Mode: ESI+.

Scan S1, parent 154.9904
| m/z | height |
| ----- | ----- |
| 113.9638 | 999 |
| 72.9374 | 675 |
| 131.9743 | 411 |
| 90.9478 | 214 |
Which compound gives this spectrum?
Likely inorganic or metal-containing ion. Retention time: 109 s.

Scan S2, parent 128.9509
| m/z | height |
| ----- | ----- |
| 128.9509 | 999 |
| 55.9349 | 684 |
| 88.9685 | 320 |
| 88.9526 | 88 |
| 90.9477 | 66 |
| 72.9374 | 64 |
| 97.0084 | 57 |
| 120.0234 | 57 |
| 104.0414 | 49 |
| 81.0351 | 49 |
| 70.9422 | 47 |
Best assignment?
Likely inorganic or metal-containing ion. Retention time: 94 s.

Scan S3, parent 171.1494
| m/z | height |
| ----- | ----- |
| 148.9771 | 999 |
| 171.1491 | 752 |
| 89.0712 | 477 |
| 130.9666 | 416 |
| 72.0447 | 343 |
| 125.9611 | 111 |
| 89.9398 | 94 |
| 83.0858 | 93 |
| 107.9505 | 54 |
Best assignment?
Tentative composition C9H19N2O+. Retention time: 94 s.

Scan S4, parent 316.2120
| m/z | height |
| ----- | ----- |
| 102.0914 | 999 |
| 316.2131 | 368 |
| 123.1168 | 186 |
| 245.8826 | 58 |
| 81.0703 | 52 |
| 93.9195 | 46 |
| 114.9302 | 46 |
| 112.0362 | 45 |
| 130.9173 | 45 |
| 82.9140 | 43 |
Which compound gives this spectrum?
Likely formula C16H29NO5 ([M+H]+, ion C16H30NO5+). Retention time: 121 s.
Ranked candidates for C16H29NO5 [M+H]+: COC(=O)CCC(=O)OCCN1C(C)(C)CC(O)CC1(C)C, p=11%; CC1(C)CC(OC(=O)CCCC(=O)O)CC(C)(C)N1CCO (in silico), p=3%; COC(=O)CCC(=O)OC1CC(C)(C)N(CCO)C(C)(C)C1 (in silico), p=3%; none of these, p=83%
Peaks: 81.0703: C6H9+; 102.0914: C5H12NO+; 123.1168: C9H15+ (loss of C7H15NO5); 316.2131: precursor

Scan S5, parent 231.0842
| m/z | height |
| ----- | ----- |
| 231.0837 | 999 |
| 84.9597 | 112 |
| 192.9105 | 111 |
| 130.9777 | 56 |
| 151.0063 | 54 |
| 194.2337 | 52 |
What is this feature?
Tentative composition C8H16NaO6+. A better scan would help confirm this. Retention time: 27 s.

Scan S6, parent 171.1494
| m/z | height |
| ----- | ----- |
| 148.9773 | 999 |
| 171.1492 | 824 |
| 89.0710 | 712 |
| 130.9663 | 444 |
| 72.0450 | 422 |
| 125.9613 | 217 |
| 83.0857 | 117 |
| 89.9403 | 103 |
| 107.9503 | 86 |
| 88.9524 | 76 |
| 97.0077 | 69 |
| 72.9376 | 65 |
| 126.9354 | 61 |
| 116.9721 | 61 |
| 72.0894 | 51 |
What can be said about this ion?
Tentative composition C9H19N2O+. Retention time: 125 s.

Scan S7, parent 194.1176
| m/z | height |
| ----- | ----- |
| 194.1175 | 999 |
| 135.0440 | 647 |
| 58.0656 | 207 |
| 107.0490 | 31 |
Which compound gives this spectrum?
Tentatively (4-carboxyphenyl)methyl-trimethylazanium, C[N+](C)(C)Cc1ccc(C(=O)O)cc1 (C11H16NO2, [M]+). Retention time: 77 s.
Ranked candidates for C11H16NO2 [M]+: (4-carboxyphenyl)methyl-trimethylazanium, C[N+](C)(C)Cc1ccc(C(=O)O)cc1, p=58%; (3-carboxyphenyl)methyl-trimethylazanium, C[N+](C)(C)Cc1cccc(C(=O)O)c1, p=6%; none of these, p=36%
Peaks: 58.0656: C3H8N+ (loss of C8H8O2); 107.0490: C7H7O+ (loss of C4H9NO); 135.0440: C8H7O2+ (loss of C3H9N); 194.1175: precursor

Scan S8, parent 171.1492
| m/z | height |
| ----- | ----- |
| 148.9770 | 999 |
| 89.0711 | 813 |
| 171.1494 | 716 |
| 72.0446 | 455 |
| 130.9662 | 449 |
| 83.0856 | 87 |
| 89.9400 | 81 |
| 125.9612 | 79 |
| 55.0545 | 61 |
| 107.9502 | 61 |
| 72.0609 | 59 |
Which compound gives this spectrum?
Tentative composition C9H19N2O+. Retention time: 64 s.

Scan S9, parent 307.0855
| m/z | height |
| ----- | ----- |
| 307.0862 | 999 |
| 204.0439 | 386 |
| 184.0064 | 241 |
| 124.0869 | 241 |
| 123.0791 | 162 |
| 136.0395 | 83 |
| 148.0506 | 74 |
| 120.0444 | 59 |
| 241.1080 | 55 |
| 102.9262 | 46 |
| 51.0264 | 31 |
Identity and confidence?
[M+H]+ of C13H14N4O3S, probably Cc1cc(C)nc(NS(=O)(=O)c2ccc(NC=O)cc2)n1. Retention time: 142 s.
Ranked candidates for C13H14N4O3S [M+H]+: Cc1cc(C)nc(NS(=O)(=O)c2ccc(NC=O)cc2)n1, p=72%; none of these, p=28%
Peaks: 120.0444: C7H6NO+ (piece *c1ccc(NC=O)cc1); 123.0791: C6H9N3+•; 124.0869: C6H10N3+ (piece *Nc1nc(C)cc(C)n1); 136.0395: C7H6NO2+ (loss of C6H9N3OS); 148.0506: C7H6N3O+ (loss of C6H9NO2S); 184.0064: C7H6NO3S+ (piece *S(=O)(=O)c1ccc(NC=O)cc1); 204.0439: C6H10N3O3S+ (loss of C7H5N); 241.1080: C13H13N4O+ (loss of H2O2S); 307.0862: precursor

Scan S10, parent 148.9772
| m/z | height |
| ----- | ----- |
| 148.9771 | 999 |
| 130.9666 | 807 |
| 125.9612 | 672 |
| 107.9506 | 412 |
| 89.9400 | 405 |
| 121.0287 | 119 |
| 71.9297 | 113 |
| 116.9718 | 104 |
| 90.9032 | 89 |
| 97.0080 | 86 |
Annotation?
Likely inorganic or metal-containing ion. Retention time: 89 s.

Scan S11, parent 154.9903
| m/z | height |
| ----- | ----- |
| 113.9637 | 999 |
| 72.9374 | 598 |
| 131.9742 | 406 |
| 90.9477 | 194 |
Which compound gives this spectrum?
Likely inorganic or metal-containing ion. Retention time: 72 s.

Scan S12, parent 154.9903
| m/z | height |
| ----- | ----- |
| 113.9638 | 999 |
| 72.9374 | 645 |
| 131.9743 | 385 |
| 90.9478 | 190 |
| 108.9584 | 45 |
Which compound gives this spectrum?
Likely inorganic or metal-containing ion. Retention time: 140 s.

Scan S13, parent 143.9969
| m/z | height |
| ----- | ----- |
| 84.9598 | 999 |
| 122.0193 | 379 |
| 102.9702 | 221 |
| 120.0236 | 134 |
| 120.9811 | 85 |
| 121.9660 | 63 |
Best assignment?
Likely inorganic or metal-containing ion. A better scan would help confirm this. Retention time: 34 s.

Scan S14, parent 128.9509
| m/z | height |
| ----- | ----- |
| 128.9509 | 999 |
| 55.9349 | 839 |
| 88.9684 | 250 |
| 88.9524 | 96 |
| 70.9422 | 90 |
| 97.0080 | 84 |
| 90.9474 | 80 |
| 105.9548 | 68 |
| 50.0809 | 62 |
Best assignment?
Likely inorganic or metal-containing ion. Retention time: 124 s.

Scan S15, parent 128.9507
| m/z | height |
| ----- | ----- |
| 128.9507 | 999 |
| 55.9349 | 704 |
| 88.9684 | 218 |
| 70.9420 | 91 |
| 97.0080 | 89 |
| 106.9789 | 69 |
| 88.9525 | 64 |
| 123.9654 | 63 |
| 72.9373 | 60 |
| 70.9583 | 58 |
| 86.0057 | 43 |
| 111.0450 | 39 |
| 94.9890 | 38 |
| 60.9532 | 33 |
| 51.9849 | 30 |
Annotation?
Likely inorganic or metal-containing ion. Retention time: 64 s.

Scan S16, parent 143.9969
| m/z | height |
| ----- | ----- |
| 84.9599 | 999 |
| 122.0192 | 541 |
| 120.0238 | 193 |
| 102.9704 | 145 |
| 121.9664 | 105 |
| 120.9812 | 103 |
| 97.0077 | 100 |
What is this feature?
Likely inorganic or metal-containing ion. A better scan would help confirm this. Retention time: 125 s.

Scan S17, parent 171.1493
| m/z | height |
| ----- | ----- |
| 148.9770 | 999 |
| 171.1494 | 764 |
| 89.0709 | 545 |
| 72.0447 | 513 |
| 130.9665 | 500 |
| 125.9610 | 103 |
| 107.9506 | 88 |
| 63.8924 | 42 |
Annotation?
Tentative composition C9H19N2O+. Retention time: 34 s.

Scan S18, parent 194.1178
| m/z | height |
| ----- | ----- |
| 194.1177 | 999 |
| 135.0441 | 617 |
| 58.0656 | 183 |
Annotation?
Tentatively (4-carboxyphenyl)methyl-trimethylazanium, C[N+](C)(C)Cc1ccc(C(=O)O)cc1 (C11H16NO2, [M]+). Retention time: 107 s.
Ranked candidates for C11H16NO2 [M]+: (4-carboxyphenyl)methyl-trimethylazanium, C[N+](C)(C)Cc1ccc(C(=O)O)cc1, p=58%; (3-carboxyphenyl)methyl-trimethylazanium, C[N+](C)(C)Cc1cccc(C(=O)O)c1, p=6%; none of these, p=36%
Peaks: 58.0656: C3H8N+ (loss of C8H8O2); 135.0441: C8H7O2+ (loss of C3H9N); 194.1177: precursor

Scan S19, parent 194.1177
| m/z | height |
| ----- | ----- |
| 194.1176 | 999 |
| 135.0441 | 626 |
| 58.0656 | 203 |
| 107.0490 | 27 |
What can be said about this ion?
Tentatively (4-carboxyphenyl)methyl-trimethylazanium, C[N+](C)(C)Cc1ccc(C(=O)O)cc1 (C11H16NO2, [M]+). Retention time: 47 s.
Ranked candidates for C11H16NO2 [M]+: (4-carboxyphenyl)methyl-trimethylazanium, C[N+](C)(C)Cc1ccc(C(=O)O)cc1, p=58%; (3-carboxyphenyl)methyl-trimethylazanium, C[N+](C)(C)Cc1cccc(C(=O)O)c1, p=6%; none of these, p=36%
Peaks: 58.0656: C3H8N+ (loss of C8H8O2); 107.0490: C7H7O+ (loss of C4H9NO); 135.0441: C8H7O2+ (loss of C3H9N); 194.1176: precursor

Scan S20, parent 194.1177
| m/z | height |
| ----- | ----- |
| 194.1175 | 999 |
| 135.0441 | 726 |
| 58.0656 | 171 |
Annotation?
Tentatively (4-carboxyphenyl)methyl-trimethylazanium, C[N+](C)(C)Cc1ccc(C(=O)O)cc1 (C11H16NO2, [M]+). Retention time: 138 s.
Ranked candidates for C11H16NO2 [M]+: (4-carboxyphenyl)methyl-trimethylazanium, C[N+](C)(C)Cc1ccc(C(=O)O)cc1, p=58%; (3-carboxyphenyl)methyl-trimethylazanium, C[N+](C)(C)Cc1cccc(C(=O)O)c1, p=6%; none of these, p=36%
Peaks: 58.0656: C3H8N+ (loss of C8H8O2); 135.0441: C8H7O2+ (loss of C3H9N); 194.1175: precursor

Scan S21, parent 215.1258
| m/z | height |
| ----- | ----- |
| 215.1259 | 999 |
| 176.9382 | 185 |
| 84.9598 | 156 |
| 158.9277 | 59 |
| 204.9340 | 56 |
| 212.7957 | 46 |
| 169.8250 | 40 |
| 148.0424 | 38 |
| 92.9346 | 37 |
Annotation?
Likely inorganic or metal-containing ion. A better scan would help confirm this. Retention time: 124 s.

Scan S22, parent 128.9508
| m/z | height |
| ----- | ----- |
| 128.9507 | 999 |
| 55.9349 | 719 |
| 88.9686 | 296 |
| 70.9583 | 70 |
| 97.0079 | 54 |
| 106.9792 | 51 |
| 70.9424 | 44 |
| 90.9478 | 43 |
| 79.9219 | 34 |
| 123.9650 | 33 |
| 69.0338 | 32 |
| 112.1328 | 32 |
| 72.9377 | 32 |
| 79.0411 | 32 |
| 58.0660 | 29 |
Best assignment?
Likely inorganic or metal-containing ion. Retention time: 33 s.

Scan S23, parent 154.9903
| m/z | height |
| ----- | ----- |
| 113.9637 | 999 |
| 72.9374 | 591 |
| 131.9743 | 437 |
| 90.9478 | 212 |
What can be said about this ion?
Likely inorganic or metal-containing ion. Retention time: 35 s.

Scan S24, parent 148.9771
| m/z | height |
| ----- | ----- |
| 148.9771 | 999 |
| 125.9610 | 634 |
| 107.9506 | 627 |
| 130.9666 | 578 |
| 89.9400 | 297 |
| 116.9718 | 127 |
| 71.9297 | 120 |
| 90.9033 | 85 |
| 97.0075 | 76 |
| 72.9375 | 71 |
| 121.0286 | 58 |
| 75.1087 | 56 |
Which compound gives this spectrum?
Likely inorganic or metal-containing ion. Retention time: 57 s.

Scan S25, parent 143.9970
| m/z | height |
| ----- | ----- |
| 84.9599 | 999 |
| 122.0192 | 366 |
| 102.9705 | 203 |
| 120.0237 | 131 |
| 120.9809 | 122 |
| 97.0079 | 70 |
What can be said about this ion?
Likely inorganic or metal-containing ion. A better scan would help confirm this. Retention time: 94 s.

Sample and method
Instrument: Q Exactive
This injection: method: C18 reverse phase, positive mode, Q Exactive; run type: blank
Dataset: ONR Primary - plasma
Repository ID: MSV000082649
